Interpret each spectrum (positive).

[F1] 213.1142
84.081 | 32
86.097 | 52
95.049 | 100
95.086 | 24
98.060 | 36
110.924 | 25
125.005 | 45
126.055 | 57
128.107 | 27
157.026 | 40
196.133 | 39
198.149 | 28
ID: Small ions: 95.086 C7H11+, 86.097 C5H12N+, 84.081 C5H10N+. Retention 7.7 min.

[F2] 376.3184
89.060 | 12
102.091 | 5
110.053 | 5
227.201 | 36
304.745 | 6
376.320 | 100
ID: Small ions: 102.091 C5H12NO+, 89.060 C4H9O2+. Retention 7.2 min.

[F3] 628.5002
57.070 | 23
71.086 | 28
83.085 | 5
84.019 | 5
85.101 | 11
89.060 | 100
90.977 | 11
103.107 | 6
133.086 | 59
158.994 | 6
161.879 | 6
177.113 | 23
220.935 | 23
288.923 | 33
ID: Tentatively CCCCCCCCCCCCCCOCCOCCOCCOCCOCCOCCOCCOCCOCCO or a related isomer (C32H66O10, [M+NH4]+). Retention 7.6 min.
Fragment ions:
177.113 C8H17O4+
133.086 C6H13O3+
89.060 C4H9O2+
85.101 C6H13+
83.085 C6H11+
71.086 C5H11+
57.070 C4H9+
Structure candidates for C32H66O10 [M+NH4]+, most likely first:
CCCCCCCCCCCCCCOCCOCCOCCOCCOCCOCCOCCOCCOCCO 0.58
other 0.42

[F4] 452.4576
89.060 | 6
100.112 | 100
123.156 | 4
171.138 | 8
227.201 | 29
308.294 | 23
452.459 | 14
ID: Small ions: 171.138 C10H19O2+, 100.112 C6H14N+, 89.060 C4H9O2+. Candidate ion formulas, none certain: C28H58N3O+ 0.31. Retention 7.2 min.

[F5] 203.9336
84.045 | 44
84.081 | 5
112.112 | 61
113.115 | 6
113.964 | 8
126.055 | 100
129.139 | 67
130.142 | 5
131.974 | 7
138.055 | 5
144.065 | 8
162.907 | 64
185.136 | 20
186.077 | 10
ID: No confident match or formula. Retention 8.1 min.

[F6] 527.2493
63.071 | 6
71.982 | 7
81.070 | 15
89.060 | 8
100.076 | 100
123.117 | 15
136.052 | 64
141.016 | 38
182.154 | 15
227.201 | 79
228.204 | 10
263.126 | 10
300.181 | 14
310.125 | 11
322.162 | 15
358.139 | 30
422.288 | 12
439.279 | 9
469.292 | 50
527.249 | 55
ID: Ion formula probably C24H41ClN2NaO7+. Retention 7.6 min.
Fragment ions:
527.249 precursor
469.292 C24H41N2O7+ (loss of ClNa)
422.288 C22H41NNaO5+ (loss of C2ClNO2)
358.139 C15H26ClNNaO5+ (loss of C9H15NO2)
322.162 C15H25NNaO5+
310.125 C13H21NNaO6+
300.181 C15H26NO5+
263.126 C13H20NaO4+
227.201 C14H27O2+
182.154 C11H20NO+
141.016 C4H6NaO4+
136.052 C5H11ClNO+
123.117 C9H15+
100.076 C5H10NO+
81.070 C6H9+

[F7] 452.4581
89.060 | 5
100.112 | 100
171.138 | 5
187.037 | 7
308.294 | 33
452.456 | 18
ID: Small ions: 100.112 C6H14N+. Candidate ion formulas, none certain: C28H58N3O+ 0.14. Retention 7.8 min.

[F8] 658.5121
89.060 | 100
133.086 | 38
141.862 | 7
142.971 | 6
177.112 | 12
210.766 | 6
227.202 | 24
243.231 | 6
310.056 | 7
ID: Tentatively C13-Alcohol-10-ethoxylate, CCCCCCCCCCCCCOCCOCCOCCOCCOCCOCCOCCOCCOCCOCCO or a related isomer (C33H68O11, [M+NH4]+). Retention 7.1 min.
Fragment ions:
177.112 C8H17O4+
133.086 C6H13O3+
89.060 C4H9O2+
Structure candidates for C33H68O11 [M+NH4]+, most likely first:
C13-Alcohol-10-ethoxylate, CCCCCCCCCCCCCOCCOCCOCCOCCOCCOCCOCCOCCOCCOCCO 0.43
CC(C)CCCCCCCCCCOCCOCCOCCOCCOCCOCCOCCOCCOCCOCCO 0.05
other 0.52

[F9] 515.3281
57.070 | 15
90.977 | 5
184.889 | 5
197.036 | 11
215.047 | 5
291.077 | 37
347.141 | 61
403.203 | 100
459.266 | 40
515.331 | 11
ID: Likely formula C31H47O4P ([M+H]+, ion C31H48O4P+). Retention 8.7 min.
Fragment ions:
515.331 precursor
459.266 C27H40O4P+ (loss of C4H8)
403.203 C23H32O4P+ (loss of C8H16)
347.141 C19H24O4P+ (loss of C12H24)
291.077 C15H16O4P+
215.047 C9H12O4P+
197.036 C9H10O3P+
57.070 C4H9+

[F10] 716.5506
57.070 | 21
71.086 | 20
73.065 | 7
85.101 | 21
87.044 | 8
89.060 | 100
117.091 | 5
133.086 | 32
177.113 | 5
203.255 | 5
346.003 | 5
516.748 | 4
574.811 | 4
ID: Tentatively CCCCCCCCCCCCCCOCCOCCOCCOCCOCCOCCOCCOCCOCCOCCOCCO or a related isomer (C36H74O12, [M+NH4]+). Retention 7.6 min.
Fragment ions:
177.113 C8H17O4+
133.086 C6H13O3+
117.091 C6H13O2+
89.060 C4H9O2+
87.044 C4H7O2+
85.101 C6H13+
73.065 C4H9O+
71.086 C5H11+
57.070 C4H9+
Structure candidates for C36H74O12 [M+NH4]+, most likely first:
CCCCCCCCCCCCCCOCCOCCOCCOCCOCCOCCOCCOCCOCCOCCOCCO 0.56
other 0.44

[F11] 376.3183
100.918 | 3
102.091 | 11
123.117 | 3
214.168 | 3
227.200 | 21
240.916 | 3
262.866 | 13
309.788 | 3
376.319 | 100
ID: Ion formula probably C24H42NO2+. This scan alone may not settle the call. Retention 7.8 min.
Fragment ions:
376.319 precursor
227.200 C14H27O2+ (loss of C10H15N)
123.117 C9H15+
102.091 C5H12NO+
Structure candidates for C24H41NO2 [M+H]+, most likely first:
N-[2-(4-hydroxyphenyl)ethyl]hexadecanamide, CCCCCCCCCCCCCCCC(=O)NCCc1ccc(O)cc1 0.26
other 0.74

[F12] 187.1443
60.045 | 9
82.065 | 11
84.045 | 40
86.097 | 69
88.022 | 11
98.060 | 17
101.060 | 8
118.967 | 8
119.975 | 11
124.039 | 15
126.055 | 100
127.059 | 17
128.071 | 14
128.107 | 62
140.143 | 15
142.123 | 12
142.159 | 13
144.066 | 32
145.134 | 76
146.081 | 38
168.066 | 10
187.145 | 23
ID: Likely formula C9H18N2O2 ([M+H]+, ion C9H19N2O2+). Retention 7.9 min.
Fragment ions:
187.145 precursor
145.134 C7H17N2O+ (loss of C2H2O)
142.123 C8H16NO+ (loss of CH3NO)
128.107 C7H14NO+ (loss of C2H5NO)
128.071 C6H10NO2+ (loss of C3H9N)
101.060 C5H9O2+ (loss of C4H10N2)
98.060 C5H8NO+ (loss of C4H11NO)
86.097 C5H12N+ (loss of C4H7NO2)
84.045 C4H6NO+ (loss of C5H13NO)
82.065 C5H8N+ (loss of C4H11NO2)
60.045 C2H6NO+ (loss of C7H13NO)
Structure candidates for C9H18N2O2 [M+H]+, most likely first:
N-(5-acetamidopentyl)acetamide, CC(=O)NCCCCCNC(C)=O 0.23
other 0.77

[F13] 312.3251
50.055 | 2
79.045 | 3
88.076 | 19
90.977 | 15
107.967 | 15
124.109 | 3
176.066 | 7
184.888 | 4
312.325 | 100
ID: Ion formula probably C20H42NO+. Retention 8.6 min.

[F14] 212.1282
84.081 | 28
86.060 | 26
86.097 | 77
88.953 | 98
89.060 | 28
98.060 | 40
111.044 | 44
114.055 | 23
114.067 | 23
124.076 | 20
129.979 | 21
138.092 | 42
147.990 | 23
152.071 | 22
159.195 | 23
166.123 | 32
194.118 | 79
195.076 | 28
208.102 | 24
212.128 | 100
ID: Composition C11H18NO3+; not identified further. Retention 7.9 min.
Fragment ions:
212.128 precursor
194.118 C11H16NO2+ (loss of H2O)
166.123 C10H16NO+ (loss of CH2O2)
152.071 C8H10NO2+ (loss of C3H8O)
138.092 C8H12NO+ (loss of C3H6O2)
124.076 C7H10NO+ (loss of C4H8O2)
114.055 C5H8NO2+ (loss of C6H10O)
111.044 C6H7O2+ (loss of C5H11NO)
98.060 C5H8NO+ (loss of C6H10O2)
86.097 C5H12N+ (loss of C6H6O3)
86.060 C4H8NO+ (loss of C7H10O2)
84.081 C5H10N+ (loss of C6H8O3)
Structure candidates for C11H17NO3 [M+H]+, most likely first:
Dioxethedrin, CCNC(C)C(O)c1ccc(O)c(O)c1 0.06
4-methyl-2-(pent-4-ynoylamino)pentanoic acid, C#CCCC(=O)NC(CC(C)C)C(=O)O 0.04
other 0.90

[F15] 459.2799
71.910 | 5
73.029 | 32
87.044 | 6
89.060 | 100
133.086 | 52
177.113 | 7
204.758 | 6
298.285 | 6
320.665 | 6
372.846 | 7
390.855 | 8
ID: Likely decaethylene glycol, OCCOCCOCCOCCOCCOCCOCCOCCOCCOCCO (C20H42O11, [M+H]+). Likely class: Organooxygen compounds. Retention 7.4 min.
Fragment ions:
133.086 C6H13O3+ (piece *CCOCCOCCO)
89.060 C4H9O2+ (piece *CCOCCO)
87.044 C4H7O2+
73.029 C3H5O2+
Structure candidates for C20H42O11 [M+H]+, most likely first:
decaethylene glycol, OCCOCCOCCOCCOCCOCCOCCOCCOCCOCCO 0.90
other 0.10

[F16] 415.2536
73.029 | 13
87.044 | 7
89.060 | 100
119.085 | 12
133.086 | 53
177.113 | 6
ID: Likely Nonaethylene glycol, OCCOCCOCCOCCOCCOCCOCCOCCOCCO (C18H38O10, [M+H]+). Likely class: Organooxygen compounds. Retention 8.2 min.
Fragment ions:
177.113 C8H17O4+ (piece *CCOCCOCCOCCO)
133.086 C6H13O3+ (piece *CCOCCOCCO)
119.085 C9H11+
89.060 C4H9O2+ (piece *CCOCCO)
87.044 C4H7O2+
73.029 C3H5O2+
Structure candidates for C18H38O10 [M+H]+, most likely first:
Nonaethylene glycol, OCCOCCOCCOCCOCCOCCOCCOCCOCCO 0.88
other 0.12

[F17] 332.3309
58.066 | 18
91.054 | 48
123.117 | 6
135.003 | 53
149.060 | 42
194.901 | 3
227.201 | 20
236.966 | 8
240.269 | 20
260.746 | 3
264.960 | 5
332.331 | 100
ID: Composition C23H42N+; not identified further. This scan alone may not settle the call. Retention 7.3 min.

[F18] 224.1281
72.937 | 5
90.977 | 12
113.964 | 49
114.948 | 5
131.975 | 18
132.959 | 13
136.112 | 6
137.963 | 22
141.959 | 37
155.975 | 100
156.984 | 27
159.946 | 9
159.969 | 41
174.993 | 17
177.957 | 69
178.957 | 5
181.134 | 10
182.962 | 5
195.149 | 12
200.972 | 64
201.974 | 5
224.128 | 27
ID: Ion formula probably C12H18NO3+. The call may need more than this one scan. Some main peaks are unassigned, so the spectrum may be mixed. Retention 7.2 min.

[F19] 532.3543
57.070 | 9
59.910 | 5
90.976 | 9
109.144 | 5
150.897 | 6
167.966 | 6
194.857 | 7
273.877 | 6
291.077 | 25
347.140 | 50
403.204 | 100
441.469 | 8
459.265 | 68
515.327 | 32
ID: Ion formula probably C31H51NO4P+. Another ion of the same compound would help confirm this. Retention 8.6 min.
Fragment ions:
515.327 C31H48O4P+ (loss of NH3)
459.265 C27H40O4P+ (loss of C4H11N)
403.204 C23H32O4P+ (loss of C8H19N)
347.140 C19H24O4P+ (loss of C12H27N)
291.077 C15H16O4P+
57.070 C4H9+

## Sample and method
Mass spectrometer: Q Exactive
Study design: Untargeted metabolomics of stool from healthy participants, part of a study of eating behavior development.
Run type: blank
Method: C18 RP-UHPLC, Q Exactive, positive mode
Project: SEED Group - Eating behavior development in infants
